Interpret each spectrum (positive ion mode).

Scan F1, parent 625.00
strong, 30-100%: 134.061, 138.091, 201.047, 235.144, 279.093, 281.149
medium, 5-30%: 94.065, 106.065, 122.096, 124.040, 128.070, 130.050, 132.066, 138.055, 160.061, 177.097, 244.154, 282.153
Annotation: Likely inorganic or metal-containing ion. This scan alone may not settle the call. tR 37 s.

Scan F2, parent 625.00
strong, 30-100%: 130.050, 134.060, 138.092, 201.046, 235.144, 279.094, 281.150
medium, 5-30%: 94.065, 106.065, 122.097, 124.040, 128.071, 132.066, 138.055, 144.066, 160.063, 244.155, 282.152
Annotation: Likely inorganic or metal-containing ion. This scan alone may not settle the call. tR 38 s.

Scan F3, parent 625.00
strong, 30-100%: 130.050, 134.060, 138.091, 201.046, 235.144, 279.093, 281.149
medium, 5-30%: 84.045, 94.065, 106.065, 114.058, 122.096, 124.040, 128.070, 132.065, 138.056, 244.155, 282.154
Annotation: Likely inorganic or metal-containing ion. This scan alone may not settle the call. tR 38 s.

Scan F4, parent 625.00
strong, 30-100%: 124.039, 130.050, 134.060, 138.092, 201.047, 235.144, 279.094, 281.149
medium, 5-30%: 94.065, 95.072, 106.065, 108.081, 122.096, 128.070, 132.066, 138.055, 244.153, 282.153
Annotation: Likely inorganic or metal-containing ion. This scan alone may not settle the call. tR 38 s.

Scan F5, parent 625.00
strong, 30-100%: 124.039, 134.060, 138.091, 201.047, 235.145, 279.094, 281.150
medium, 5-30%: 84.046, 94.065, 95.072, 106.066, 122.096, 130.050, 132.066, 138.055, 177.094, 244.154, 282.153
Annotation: Likely inorganic or metal-containing ion. This scan alone may not settle the call. tR 38 s.

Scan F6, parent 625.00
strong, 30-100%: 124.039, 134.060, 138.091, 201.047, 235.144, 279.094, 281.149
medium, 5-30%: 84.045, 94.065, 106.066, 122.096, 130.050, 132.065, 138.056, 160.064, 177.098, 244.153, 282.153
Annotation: Likely inorganic or metal-containing ion. This scan alone may not settle the call. tR 39 s.

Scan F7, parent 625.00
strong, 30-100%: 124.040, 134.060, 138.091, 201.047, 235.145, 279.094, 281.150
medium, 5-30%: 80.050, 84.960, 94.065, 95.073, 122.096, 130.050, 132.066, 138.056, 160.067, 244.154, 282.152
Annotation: Likely inorganic or metal-containing ion. This scan alone may not settle the call. tR 39 s.

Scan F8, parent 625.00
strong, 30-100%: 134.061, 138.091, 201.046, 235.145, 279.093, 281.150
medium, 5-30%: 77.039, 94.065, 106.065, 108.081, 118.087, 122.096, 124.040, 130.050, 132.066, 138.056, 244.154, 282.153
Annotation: Likely inorganic or metal-containing ion. This scan alone may not settle the call. tR 39 s.

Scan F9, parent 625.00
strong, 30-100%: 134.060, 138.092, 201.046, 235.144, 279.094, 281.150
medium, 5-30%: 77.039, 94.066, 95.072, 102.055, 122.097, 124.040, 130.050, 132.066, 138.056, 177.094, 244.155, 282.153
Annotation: Likely inorganic or metal-containing ion. This scan alone may not settle the call. tR 39 s.

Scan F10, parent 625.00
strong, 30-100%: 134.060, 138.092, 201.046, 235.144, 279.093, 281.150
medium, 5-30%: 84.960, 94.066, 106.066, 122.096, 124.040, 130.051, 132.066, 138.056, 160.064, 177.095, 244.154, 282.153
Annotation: Likely inorganic or metal-containing ion. This scan alone may not settle the call. tR 40 s.

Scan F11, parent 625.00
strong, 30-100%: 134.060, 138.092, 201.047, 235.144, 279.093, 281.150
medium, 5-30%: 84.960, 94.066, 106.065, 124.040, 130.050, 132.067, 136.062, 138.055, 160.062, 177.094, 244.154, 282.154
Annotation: Likely inorganic or metal-containing ion. This scan alone may not settle the call. tR 40 s.

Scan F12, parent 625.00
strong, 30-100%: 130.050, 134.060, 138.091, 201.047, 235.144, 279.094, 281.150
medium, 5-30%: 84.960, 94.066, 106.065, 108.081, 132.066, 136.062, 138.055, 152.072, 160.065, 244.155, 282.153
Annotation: Likely inorganic or metal-containing ion. This scan alone may not settle the call. tR 40 s.

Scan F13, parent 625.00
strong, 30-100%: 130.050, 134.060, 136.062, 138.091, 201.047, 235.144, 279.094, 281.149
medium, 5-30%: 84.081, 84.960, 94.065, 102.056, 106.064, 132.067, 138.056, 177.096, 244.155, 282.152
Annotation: Likely inorganic or metal-containing ion. This scan alone may not settle the call. tR 40 s.

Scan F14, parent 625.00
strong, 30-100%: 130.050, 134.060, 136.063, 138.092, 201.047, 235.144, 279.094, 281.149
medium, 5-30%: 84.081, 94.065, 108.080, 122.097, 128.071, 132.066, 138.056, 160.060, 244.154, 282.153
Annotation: Likely inorganic or metal-containing ion. This scan alone may not settle the call. tR 41 s.

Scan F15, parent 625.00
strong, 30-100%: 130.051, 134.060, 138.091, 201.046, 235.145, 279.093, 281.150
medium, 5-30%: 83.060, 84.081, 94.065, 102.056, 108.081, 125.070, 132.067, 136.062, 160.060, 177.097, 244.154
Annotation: Likely inorganic or metal-containing ion. This scan alone may not settle the call. tR 41 s.

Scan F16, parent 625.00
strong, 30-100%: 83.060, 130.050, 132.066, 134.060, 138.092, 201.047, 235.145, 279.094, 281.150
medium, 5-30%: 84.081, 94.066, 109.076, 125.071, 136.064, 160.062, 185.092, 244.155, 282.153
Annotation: Likely inorganic or metal-containing ion. This scan alone may not settle the call. tR 41 s.

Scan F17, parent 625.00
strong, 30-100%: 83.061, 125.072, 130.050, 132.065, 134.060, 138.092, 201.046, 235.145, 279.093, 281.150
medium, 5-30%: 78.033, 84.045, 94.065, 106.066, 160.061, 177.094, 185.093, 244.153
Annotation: Likely inorganic or metal-containing ion. This scan alone may not settle the call. tR 41 s.

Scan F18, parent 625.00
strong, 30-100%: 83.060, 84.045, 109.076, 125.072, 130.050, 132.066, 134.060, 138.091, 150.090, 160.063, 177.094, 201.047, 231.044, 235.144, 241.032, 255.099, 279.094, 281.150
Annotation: Likely inorganic or metal-containing ion. This scan alone may not settle the call. tR 42 s.

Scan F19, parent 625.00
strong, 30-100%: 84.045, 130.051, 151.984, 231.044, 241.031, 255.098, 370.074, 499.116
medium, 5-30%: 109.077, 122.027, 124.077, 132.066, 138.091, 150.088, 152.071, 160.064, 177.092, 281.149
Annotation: Likely inorganic or metal-containing ion. This scan alone may not settle the call. tR 42 s.

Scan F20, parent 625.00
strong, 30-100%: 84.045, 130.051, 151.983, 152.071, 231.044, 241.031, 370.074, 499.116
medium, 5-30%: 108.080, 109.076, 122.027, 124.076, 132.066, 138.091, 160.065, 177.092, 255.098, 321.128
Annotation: Likely inorganic or metal-containing ion. This scan alone may not settle the call. tR 42 s.

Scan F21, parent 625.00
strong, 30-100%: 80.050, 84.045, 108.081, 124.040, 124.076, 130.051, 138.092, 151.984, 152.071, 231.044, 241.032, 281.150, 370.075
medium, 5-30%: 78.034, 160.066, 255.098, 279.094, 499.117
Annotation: Likely inorganic or metal-containing ion. This scan alone may not settle the call. tR 43 s.

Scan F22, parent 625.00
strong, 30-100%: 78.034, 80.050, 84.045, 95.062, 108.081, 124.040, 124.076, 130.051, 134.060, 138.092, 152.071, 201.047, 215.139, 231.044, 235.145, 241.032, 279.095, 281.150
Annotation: Likely inorganic or metal-containing ion. This scan alone may not settle the call. tR 43 s.

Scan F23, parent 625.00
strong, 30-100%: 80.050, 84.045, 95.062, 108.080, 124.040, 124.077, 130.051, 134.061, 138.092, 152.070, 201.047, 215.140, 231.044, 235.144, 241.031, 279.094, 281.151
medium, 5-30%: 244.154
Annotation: Likely inorganic or metal-containing ion. This scan alone may not settle the call. tR 43 s.

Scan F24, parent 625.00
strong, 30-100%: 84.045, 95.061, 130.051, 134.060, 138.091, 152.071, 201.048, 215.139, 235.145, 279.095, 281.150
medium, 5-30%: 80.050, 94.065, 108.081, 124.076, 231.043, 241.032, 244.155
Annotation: Likely inorganic or metal-containing ion. This scan alone may not settle the call. tR 44 s.

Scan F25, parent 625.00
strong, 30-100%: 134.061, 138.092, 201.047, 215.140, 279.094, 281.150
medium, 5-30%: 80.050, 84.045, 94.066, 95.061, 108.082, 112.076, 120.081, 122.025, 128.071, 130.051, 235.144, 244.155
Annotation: Likely inorganic or metal-containing ion. This scan alone may not settle the call. tR 44 s.

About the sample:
Source given for the study: cover crops
Preparation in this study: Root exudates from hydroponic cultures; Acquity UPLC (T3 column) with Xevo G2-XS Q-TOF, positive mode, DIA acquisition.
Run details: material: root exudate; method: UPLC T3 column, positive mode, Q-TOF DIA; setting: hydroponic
Data set: CoverCrop RootExudates LCMS/MS DIA
Accession: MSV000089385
